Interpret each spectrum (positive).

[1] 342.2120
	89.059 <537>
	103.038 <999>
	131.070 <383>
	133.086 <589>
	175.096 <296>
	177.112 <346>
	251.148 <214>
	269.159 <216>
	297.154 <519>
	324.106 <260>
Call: Tentatively CCOC(=O)COCCOCCOCCOCCOCCO or a related isomer (C14H28O8, [M+NH4]+). (p = 0.51). Elutes at 160 s.
Peaks:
297.154: C12H25O8+ (loss of C2H7N)
269.159: C11H25O7+ (loss of C3H7NO)
251.148: C11H23O6+ (loss of C3H9NO2)
177.112: C8H17O4+
175.096: C8H15O4+
133.086: C6H13O3+
131.070: C6H11O3+
103.038: C4H7O3+
89.059: C4H9O2+
Possible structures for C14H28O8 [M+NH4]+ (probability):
CCOC(=O)COCCOCCOCCOCCOCCO, p=0.42
other, p=0.58

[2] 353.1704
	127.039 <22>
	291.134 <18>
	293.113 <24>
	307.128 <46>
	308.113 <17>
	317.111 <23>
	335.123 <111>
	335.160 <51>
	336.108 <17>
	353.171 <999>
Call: Tentative composition C17H25N2O6+. Another ion of the same compound would help confirm this. Elutes at 160 s.

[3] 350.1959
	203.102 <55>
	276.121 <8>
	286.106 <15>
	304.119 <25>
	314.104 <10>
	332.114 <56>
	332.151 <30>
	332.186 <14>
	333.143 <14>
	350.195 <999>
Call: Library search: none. Formula: undetermined. Elutes at 162 s.

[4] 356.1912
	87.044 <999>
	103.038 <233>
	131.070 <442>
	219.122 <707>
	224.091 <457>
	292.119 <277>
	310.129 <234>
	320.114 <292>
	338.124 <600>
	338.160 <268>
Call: Tentative composition C14H30NO9+. This scan alone may not settle the call. (p = 0.79). Elutes at 163 s.
Peaks:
224.091: C11H14NO4+
219.122: C10H19O5+
131.070: C6H11O3+
103.038: C4H7O3+
87.044: C4H7O2+

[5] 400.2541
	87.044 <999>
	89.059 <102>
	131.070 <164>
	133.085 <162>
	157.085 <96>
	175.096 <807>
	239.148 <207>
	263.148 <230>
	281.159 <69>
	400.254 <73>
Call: C17H38NO9+; most likely C17H34O9 as [M+NH4]+. No structure assigned. (p = 0.81). Elutes at 171 s.
Peaks:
400.254: C17H38NO9+ precursor
281.159: C12H25O7+
239.148: C10H23O6+
175.096: C8H15O4+
157.085: C8H13O3+
133.085: C6H13O3+
131.070: C6H11O3+
89.059: C4H9O2+
87.044: C4H7O2+

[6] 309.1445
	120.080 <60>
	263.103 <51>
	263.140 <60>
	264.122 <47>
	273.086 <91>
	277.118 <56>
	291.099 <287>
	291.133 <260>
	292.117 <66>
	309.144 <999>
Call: The ion is C15H21N2O5+. (p = 1.00). Elutes at 178 s.
Peaks:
309.144: C15H21N2O5+ precursor
292.117: C15H18NO5+ (loss of NH3)
291.133: C15H19N2O4+ (loss of H2O)
277.118: C14H17N2O4+ (loss of CH4O)
264.122: C14H18NO4+ (loss of CH3NO)
120.080: C8H10N+

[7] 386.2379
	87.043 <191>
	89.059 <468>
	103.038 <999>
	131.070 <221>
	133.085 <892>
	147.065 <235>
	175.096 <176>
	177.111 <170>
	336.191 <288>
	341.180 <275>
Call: Tentatively CCOC(=O)COCCOCCOCCOCCOCCOCCO or a related isomer (C16H32O9, [M+NH4]+). (p = 0.50). Elutes at 179 s.
Peaks:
341.180: C14H29O9+ (loss of C2H7N)
177.111: C8H17O4+
175.096: C8H15O4+
147.065: C6H11O4+
133.085: C6H13O3+
131.070: C6H11O3+
103.038: C4H7O3+
89.059: C4H9O2+
87.043: C4H7O2+
Possible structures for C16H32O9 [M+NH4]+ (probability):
CCOC(=O)COCCOCCOCCOCCOCCOCCO, p=0.14
other, p=0.86

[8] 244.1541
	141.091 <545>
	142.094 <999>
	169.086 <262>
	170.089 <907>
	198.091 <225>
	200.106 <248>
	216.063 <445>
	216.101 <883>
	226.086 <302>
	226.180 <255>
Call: The ion is C12H22NO4+. This scan alone may not settle the call. Elutes at 184 s.

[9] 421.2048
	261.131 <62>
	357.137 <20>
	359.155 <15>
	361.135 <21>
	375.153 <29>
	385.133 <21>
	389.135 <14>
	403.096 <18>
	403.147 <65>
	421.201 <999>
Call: Tentative composition C17H34NaO10+. Another ion of the same compound would help confirm this. Elutes at 189 s.

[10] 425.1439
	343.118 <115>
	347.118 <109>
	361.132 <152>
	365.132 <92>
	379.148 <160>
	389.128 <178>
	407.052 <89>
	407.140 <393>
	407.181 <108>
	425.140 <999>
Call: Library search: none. Formula: undetermined. Elutes at 191 s.

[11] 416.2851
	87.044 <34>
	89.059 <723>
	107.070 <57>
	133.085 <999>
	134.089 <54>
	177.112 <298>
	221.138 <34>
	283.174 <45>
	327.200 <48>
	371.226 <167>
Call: C18H42NO9+; most likely C18H38O9 as [M+NH4]+. No structure assigned. Likely class: Organooxygen compounds. (p = 0.84). Elutes at 194 s.
Peaks:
371.226: C16H35O9+ (loss of C2H7N)
327.200: C14H31O8+ (loss of C4H11NO)
283.174: C12H27O7+
177.112: C8H17O4+
133.085: C6H13O3+
107.070: C4H11O3+
89.059: C4H9O2+
Possible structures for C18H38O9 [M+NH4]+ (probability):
3,6,9,12,15,18,21,24-octaoxahexacosan-1-ol, CCOCCOCCOCCOCCOCCOCCOCCOCCO, p=0.41
other, p=0.59

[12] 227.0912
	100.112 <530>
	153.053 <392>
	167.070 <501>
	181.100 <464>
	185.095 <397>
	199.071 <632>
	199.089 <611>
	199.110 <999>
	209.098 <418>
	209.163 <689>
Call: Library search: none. Formula: undetermined. Precursor loses C2H4O2 to 167.070. Small ions: 167.070 C9H11O3+. Elutes at 200 s.

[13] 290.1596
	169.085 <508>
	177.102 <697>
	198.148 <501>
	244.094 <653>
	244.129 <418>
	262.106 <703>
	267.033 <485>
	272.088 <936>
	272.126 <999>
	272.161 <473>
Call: The ion is C13H24NO6+. This scan alone may not settle the call. Elutes at 201 s.

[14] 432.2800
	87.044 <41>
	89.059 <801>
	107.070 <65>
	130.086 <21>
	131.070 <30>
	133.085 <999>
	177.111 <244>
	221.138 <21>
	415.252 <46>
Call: [M+NH4]+ of C18H38O10, probably Nonaethylene glycol, OCCOCCOCCOCCOCCOCCOCCOCCOCCO. Likely class: Organooxygen compounds. (p = 0.88). Elutes at 208 s.
Peaks:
415.252: C18H39O10+ (loss of NH3)
177.111: C8H17O4+ (*CCOCCOCCOCCO)
133.085: C6H13O3+ (*CCOCCOCCO)
107.070: C4H11O3+ (*OCCOCCO)
89.059: C4H9O2+ (*CCOCCO)
87.044: C4H7O2+
Possible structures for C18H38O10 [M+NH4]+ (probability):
Nonaethylene glycol, OCCOCCOCCOCCOCCOCCOCCOCCOCCO, p=0.88
other, p=0.12

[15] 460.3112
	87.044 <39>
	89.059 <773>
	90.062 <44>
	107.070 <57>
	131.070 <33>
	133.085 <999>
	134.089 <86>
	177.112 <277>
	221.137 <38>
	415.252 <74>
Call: [M+NH4]+ of C20H42O10; best candidate, uncertain: PEG-10EO, CCOCCOCCOCCOCCOCCOCCOCCOCCOCCO. Likely class: Organooxygen compounds. (p = 0.55). Elutes at 208 s.
Peaks:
415.252: C18H39O10+ (loss of C2H7N)
177.112: C8H17O4+
133.085: C6H13O3+
107.070: C4H11O3+
89.059: C4H9O2+
Possible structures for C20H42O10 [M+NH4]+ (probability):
PEG-10EO, CCOCCOCCOCCOCCOCCOCCOCCOCCOCCO, p=0.55
other, p=0.45

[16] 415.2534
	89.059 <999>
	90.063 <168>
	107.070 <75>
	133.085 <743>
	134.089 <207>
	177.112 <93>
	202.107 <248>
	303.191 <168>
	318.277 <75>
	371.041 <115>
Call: [M+H]+ of C18H38O10, probably Nonaethylene glycol, OCCOCCOCCOCCOCCOCCOCCOCCOCCO. This scan alone may not settle the call. (p = 0.76). Elutes at 208 s.
Peaks:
177.112: C8H17O4+ (*CCOCCOCCOCCO)
133.085: C6H13O3+ (*CCOCCOCCO)
107.070: C4H11O3+ (*OCCOCCO)
89.059: C4H9O2+ (*CCOCCO)
Possible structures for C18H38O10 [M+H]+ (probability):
Nonaethylene glycol, OCCOCCOCCOCCOCCOCCOCCOCCOCCO, p=0.76
other, p=0.24

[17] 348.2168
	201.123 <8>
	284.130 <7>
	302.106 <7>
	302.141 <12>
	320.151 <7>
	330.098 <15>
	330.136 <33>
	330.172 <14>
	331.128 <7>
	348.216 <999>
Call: The ion is C20H30NO4+. This scan alone may not settle the call. Elutes at 211 s.

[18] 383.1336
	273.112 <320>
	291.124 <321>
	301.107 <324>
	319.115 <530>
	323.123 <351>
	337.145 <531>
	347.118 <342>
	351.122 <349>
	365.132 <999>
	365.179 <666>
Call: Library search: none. Formula: undetermined. Elutes at 217 s.

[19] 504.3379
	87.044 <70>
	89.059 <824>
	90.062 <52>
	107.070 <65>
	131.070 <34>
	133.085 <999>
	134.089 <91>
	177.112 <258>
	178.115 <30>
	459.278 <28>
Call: [M+NH4]+ of C22H46O11; best candidate, uncertain: CCOCCOCCOCCOCCOCCOCCOCCOCCOCCOCCO. Likely class: Organooxygen compounds. (p = 0.63). Elutes at 220 s.
Peaks:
177.112: C8H17O4+
133.085: C6H13O3+
107.070: C4H11O3+
89.059: C4H9O2+
87.044: C4H7O2+
Possible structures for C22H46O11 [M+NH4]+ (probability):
CCOCCOCCOCCOCCOCCOCCOCCOCCOCCOCCO, p=0.63
OCCOCCOCCOCCOCCCCOCCOCCOCCOCCOCCO, p=0.03
other, p=0.34

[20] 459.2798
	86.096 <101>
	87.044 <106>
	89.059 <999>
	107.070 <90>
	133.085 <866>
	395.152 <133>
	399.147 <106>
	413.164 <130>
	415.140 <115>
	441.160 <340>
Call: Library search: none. Formula: undetermined. Small ions: 133.085 C6H13O3+, 107.070 C4H11O3+, 89.059 C4H9O2+, 87.044 C4H7O2+, 86.096 C5H12N+. Commonly read as 133.085 (polyethylene glycol unit), 89.059 (polyethylene glycol unit), though other structures fit. Elutes at 222 s.

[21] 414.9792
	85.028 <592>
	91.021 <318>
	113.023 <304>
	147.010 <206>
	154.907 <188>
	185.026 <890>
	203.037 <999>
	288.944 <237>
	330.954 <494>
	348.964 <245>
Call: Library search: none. Formula: undetermined. Small ions: 113.023 C5H5O3+, 85.028 C4H5O2+. Elutes at 229 s.

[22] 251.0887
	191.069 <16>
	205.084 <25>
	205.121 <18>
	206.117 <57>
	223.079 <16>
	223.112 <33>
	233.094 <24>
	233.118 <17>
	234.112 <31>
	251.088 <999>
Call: Tentative composition C11H16NaO5+. Another ion of the same compound would help confirm this. Elutes at 231 s.

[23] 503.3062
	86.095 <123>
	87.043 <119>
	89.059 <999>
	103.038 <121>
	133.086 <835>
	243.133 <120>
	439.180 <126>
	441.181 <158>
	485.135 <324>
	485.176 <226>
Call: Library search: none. Formula: undetermined. Small ions: 133.086 C6H13O3+, 103.038 C4H7O3+, 89.059 C4H9O2+, 87.043 C4H7O2+. Commonly read as 133.086 (polyethylene glycol unit), 89.059 (polyethylene glycol unit), though other structures fit. Elutes at 233 s.

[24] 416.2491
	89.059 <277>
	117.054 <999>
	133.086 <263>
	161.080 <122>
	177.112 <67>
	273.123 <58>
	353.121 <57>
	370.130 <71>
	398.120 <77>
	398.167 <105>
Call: [M+NH4]+ of C17H34O10; best candidate, uncertain: COC(=O)COCCOCCOCCOCCOCCOCCOCCO. Likely class: Carboxylic acids and derivatives. (p = 0.66). Elutes at 236 s.
Peaks:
177.112: C8H17O4+
161.080: C7H13O4+
133.086: C6H13O3+
117.054: C5H9O3+
89.059: C4H9O2+
Possible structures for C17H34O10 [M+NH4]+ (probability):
COC(=O)COCCOCCOCCOCCOCCOCCOCCO, p=0.66
O=C(O)CCOCCOCCOCCOCCOCCOCCOCCO, p=0.04
other, p=0.30

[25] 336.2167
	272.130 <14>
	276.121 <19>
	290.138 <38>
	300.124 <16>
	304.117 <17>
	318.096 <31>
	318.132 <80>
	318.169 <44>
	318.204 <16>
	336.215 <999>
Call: Probably not a sample metabolite as such: calcium adduct ion, CaC13H34N3O4+. (p = 0.58). Elutes at 238 s.

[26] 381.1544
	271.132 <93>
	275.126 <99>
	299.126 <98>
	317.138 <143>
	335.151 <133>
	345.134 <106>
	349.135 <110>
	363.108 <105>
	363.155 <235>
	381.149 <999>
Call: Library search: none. Formula: undetermined. Precursor loses CH2O2 + H2O to 317.138. Elutes at 238 s.

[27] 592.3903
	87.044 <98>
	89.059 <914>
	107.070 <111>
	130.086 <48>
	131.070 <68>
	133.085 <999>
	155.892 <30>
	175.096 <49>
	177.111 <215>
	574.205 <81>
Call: C26H58NO13+; most likely C26H54O13 as [M+NH4]+. No structure assigned. Likely class: Organooxygen compounds. (p = 0.75). Elutes at 241 s.
Peaks:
177.111: C8H17O4+
175.096: C8H15O4+
133.085: C6H13O3+
131.070: C6H11O3+
107.070: C4H11O3+
89.059: C4H9O2+
87.044: C4H7O2+
Possible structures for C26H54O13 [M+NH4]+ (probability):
CCOCCOCCOCCOCCOCCOCCOCCOCCOCCOCCOCCOCCO, p=0.43
OCCOCCOCCOCCOCCOCCCCOCCOCCOCCOCCOCCOCCO, p=0.05
other, p=0.52

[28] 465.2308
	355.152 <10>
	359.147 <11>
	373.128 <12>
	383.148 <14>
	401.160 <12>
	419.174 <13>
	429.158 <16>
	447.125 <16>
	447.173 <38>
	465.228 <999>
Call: The ion is C19H38NaO11+. Another ion of the same compound would help confirm this. Elutes at 248 s.

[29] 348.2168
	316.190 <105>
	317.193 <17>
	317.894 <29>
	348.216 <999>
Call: Tentative composition C20H30NO4+. (p = 0.74). Elutes at 253 s.
Peaks:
348.216: C20H30NO4+ precursor
316.190: C19H26NO3+ (loss of CH4O)

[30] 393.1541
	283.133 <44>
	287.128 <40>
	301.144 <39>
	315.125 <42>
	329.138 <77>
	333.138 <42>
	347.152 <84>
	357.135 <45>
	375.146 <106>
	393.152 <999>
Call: The ion is C20H25O8+. This scan alone may not settle the call. Elutes at 253 s.

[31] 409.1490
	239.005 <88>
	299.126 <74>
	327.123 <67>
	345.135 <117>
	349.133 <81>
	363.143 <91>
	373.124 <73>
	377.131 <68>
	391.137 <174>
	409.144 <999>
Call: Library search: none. Formula: undetermined. Precursor loses H2O to 391.137. Elutes at 253 s.

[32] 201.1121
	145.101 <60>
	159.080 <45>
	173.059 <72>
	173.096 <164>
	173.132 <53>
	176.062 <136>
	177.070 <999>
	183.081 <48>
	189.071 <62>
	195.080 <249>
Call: The ion is C10H17O4+. May be an in-source fragment. Elutes at 257 s.

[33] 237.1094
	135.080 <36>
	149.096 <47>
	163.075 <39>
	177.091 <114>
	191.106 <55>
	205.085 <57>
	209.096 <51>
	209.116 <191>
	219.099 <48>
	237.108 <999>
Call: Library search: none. Formula: undetermined. Elutes at 257 s.

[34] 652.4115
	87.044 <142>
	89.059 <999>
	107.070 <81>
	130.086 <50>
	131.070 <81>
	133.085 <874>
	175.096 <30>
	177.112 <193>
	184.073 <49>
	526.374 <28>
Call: [M+NH4]+ of C28H58O15, probably HO-PEG14-OH, OCCOCCOCCOCCOCCOCCOCCOCCOCCOCCOCCOCCOCCOCCO. Likely class: Organooxygen compounds. (p = 0.84). Elutes at 258 s.
Peaks:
177.112: C8H17O4+ (*CCOCCOCCOCCO)
133.085: C6H13O3+ (*CCOCCOCCO)
131.070: C6H11O3+
107.070: C4H11O3+ (*OCCOCCO)
89.059: C4H9O2+ (*CCOCCO)
87.044: C4H7O2+
Possible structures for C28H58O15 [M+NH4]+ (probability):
HO-PEG14-OH, OCCOCCOCCOCCOCCOCCOCCOCCOCCOCCOCCOCCOCCOCCO, p=0.84
other, p=0.16

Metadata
Source given for the study: environmental samples
Instrument: LTQ Orbitrap Elite
Material: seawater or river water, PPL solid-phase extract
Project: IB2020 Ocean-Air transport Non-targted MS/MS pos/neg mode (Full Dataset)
